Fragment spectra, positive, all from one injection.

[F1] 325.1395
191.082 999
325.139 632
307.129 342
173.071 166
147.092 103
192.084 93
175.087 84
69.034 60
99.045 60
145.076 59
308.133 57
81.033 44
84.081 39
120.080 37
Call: [M+H]+ of C15H20N2O6, probably Quinoxalinedione + 2Methyl +, Cc1cc2[nH]c(=O)c(=O)n(CC(O)C(O)C(O)CO)c2cc1C. Likely class: Diazanaphthalenes. Confidence 0.78. Retention 230 s.
Ranked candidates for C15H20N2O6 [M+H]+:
  78% Quinoxalinedione + 2Methyl +, Cc1cc2[nH]c(=O)c(=O)n(CC(O)C(O)C(O)CO)c2cc1C
  5% Cc1cc2[nH]c(=O)c(=O)[nH]c2c(CC(O)C(O)C(O)CO)c1C
  17% not listed
Peaks:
  325.139 C15H21N2O6+ precursor
  307.129 C15H19N2O5+ loss of H2O
  191.082 C10H11N2O2+ loss of C5H10O4
  175.087 C10H11N2O+ loss of C5H10O5
  173.071 C10H9N2O+ loss of C5H12O5
  147.092 C9H11N2+ loss of C6H10O6
  145.076 C9H9N2+ loss of C6H12O6
  99.045 C5H7O2+
  81.033 C5H5O+
  69.034 C4H5O+

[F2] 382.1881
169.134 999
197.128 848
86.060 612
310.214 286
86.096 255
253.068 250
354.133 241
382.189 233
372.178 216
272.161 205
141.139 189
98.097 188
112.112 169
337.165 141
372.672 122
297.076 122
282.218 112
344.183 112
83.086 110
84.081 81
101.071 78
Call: By mass alone: 169.134 C9H17N2O+, 141.139 C8H17N2+, 112.112 C7H14N+, 101.071 C4H9N2O+, 86.096 C5H12N+, 86.060 C4H8NO+, 84.081 C5H10N+, 83.086 C6H11+. No formula scored well. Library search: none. Retention 241 s.

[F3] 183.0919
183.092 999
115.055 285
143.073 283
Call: Likely formula C12H10N2 ([M+H]+, ion C12H11N2+). A better scan would help confirm this. Confidence 0.89. Retention 251 s.
Ranked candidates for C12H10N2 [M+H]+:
  10% Harman, Cc1nccc2c1[nH]c1ccccc12
  8% 2-methyl-1H-benzo[f]benzimidazole, Cc1nc2cc3ccccc3cc2[nH]1
  3% 2-methyl-3H-benzo[e]benzimidazole, Cc1nc2c(ccc3ccccc32)[nH]1
  79% not listed
Peaks:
  183.092 C12H11N2+ precursor
  143.073 C10H9N+•
  115.055 C9H7+ loss of C3H4N2

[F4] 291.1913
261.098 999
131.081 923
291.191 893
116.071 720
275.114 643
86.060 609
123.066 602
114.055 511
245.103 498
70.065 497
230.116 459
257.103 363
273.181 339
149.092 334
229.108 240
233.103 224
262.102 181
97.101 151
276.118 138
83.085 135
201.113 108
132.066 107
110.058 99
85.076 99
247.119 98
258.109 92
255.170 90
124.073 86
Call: Likely formula C13H26N2O5 ([M+H]+, ion C13H27N2O5+). Retention 259 s.

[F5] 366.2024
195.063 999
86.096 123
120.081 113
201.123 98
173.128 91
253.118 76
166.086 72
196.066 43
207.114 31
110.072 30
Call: The ion is C18H28N3O5+. Retention 284 s.

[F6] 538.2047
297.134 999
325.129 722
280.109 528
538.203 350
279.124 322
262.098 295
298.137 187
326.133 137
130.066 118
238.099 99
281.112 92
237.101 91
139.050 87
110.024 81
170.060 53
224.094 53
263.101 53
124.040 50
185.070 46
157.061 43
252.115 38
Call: By mass alone: 139.050 C6H7N2O2+, 130.066 C9H8N+, 110.024 C5H4NO2+. No formula scored well. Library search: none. Retention 292 s.

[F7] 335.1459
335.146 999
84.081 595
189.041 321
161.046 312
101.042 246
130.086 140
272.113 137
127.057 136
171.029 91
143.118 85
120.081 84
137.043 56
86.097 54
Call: Tentatively Lipoyllysine, NC(CCCCNC(=O)CCCCC1CCSS1)C(=O)O (C14H26N2O3S2, [M+H]+). Likely class: Dithiolanes. Confidence 0.56. Retention 293 s.
Ranked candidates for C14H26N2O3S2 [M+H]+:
  56% Lipoyllysine, NC(CCCCNC(=O)CCCCC1CCSS1)C(=O)O
  44% not listed
Peaks:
  335.146 C14H27N2O3S2+ precursor
  189.041 C8H13OS2+ loss of C6H14N2O2
  161.046 C7H13S2+ loss of C7H14N2O3
  143.118 C7H15N2O+ loss of C7H12O2S2
  130.086 C6H12NO2+
  127.057 C7H11S+
  120.081 C8H10N+
  101.042 C5H9S+
  86.097 C5H12N+
  84.081 C5H10N+

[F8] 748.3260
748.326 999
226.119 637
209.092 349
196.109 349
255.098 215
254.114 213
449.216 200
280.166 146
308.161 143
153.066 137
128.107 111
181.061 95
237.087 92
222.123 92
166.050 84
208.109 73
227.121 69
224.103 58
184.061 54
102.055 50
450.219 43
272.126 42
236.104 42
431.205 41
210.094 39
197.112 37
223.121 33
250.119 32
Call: By mass alone: 153.066 C7H9N2O2+, 128.107 C7H14NO+, 102.055 C4H8NO2+. Candidate ion formulas, none certain: C34H51N3NaO14+, score 0.46. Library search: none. Retention 304 s.

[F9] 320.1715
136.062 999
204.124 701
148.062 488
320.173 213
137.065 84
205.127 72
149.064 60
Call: Likely formula C15H21N5O3 ([M+H]+, ion C15H22N5O3+). Confidence 0.99. Retention 306 s.
Ranked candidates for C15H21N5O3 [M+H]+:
  30% CC(C)=CCNc1ncnc2c1ncn2C1CC(O)C(CO)O1
  4% 5  -Deoxy-deoxyzeatin riboside, CC(C)=CCNc1ncnc2c1ncn2C1OC(C)C(O)C1O
  66% not listed
Peaks:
  320.173 C15H22N5O3+ precursor
  204.124 C10H14N5+ loss of C5H8O3
  148.062 C6H6N5+ loss of C9H16O3
  136.062 C5H6N5+ loss of C10H16O3

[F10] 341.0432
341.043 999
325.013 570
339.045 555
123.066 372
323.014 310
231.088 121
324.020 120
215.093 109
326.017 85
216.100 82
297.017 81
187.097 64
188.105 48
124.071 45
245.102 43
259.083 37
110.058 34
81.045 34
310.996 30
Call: By mass alone: 123.066 C5H7N4+, 81.045 C4H5N2+. No formula scored well. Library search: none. Retention 310 s.

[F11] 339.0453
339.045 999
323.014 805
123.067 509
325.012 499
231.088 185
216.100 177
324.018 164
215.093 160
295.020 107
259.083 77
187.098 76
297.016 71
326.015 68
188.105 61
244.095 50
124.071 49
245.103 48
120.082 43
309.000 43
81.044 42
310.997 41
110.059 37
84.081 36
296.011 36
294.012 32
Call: [M+H]+ of C13H15BrN4O2, probably Brodimoprim, COc1cc(Cc2cnc(N)nc2N)cc(OC)c1Br. Likely class: Phenol ethers. Confidence 0.78. Retention 311 s.
Ranked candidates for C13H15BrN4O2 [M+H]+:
  78% Brodimoprim, COc1cc(Cc2cnc(N)nc2N)cc(OC)c1Br
  12% COc1cc(Cc2cnc(N)nc2N)cc(Br)c1OC
  10% not listed
Peaks:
  339.045 C13H16BrN4O2+ precursor
  323.014 C12H12BrN4O2+ loss of CH4
  295.020 C11H12BrN4O+ loss of C2H4O
  245.103 C12H13N4O2+ loss of CH3Br
  231.088 C11H11N4O2+ loss of C2H5Br
  216.100 C11H12N4O+•
  215.093 C11H11N4O+ loss of C2H5BrO
  187.098 C10H11N4+ loss of C3H5BrO2
  123.067 C5H7N4+
  120.082 C8H10N+
  110.059 C6H8NO+
  84.081 C5H10N+
  81.044 C4H5N2+

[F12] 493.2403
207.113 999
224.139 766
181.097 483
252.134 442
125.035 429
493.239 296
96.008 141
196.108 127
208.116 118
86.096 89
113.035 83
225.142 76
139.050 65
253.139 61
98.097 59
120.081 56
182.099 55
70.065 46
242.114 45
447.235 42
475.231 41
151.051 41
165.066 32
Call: Ion formula probably C22H33N6O7+. Confidence 0.54. Retention 312 s.
Peaks:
  493.239 C22H33N6O7+ precursor
  475.231 C22H31N6O6+ loss of H2O
  447.235 C21H31N6O5+ loss of CH2O2
  252.134 C12H18N3O3+
  242.114 C10H16N3O4+
  224.139 C11H18N3O2+
  207.113 C11H15N2O2+
  196.108 C9H14N3O2+
  181.097 C9H13N2O2+
  151.051 C7H7N2O2+
  139.050 C6H7N2O2+
  125.035 C5H5N2O2+
  120.081 C8H10N+
  113.035 C4H5N2O2+
  98.097 C6H12N+
  96.008 C4H2NO2+
  86.096 C5H12N+
  70.065 C4H8N+

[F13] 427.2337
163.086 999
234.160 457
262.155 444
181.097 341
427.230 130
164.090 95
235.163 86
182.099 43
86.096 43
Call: Candidate ion formulas, none certain: C23H31N4O4+, score 0.61. Top candidate: [M+H]+ of C23H30N4O4. Under C23H31N4O4+: fragments: 262.155 C14H20N3O2+, 234.160 C13H20N3O+, 181.097 C9H13N2O2+, 163.086 C9H11N2O+, 86.096 C5H12N+. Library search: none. Retention 335 s.

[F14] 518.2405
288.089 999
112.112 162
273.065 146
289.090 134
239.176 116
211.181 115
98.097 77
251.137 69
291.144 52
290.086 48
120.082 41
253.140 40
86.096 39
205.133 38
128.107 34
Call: By mass alone: 112.112 C7H14N+, 98.097 C6H12N+. No formula scored well. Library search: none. Retention 341 s.

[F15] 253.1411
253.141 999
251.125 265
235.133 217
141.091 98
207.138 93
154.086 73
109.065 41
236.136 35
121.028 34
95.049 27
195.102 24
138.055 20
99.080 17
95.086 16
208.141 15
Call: The ion is C12H22NaO4+. A better scan would help confirm this. Retention 348 s.

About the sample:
Organism: Burkholderia cenocepacia
Mass spectrometer: impact II
Preparation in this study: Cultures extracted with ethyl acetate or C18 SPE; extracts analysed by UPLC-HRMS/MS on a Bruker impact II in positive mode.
Method: positive mode, impact II
Medium: synthetic CF sputum medium (SCFM2)
Genotype: wild type
Strain: K56-2
Dataset: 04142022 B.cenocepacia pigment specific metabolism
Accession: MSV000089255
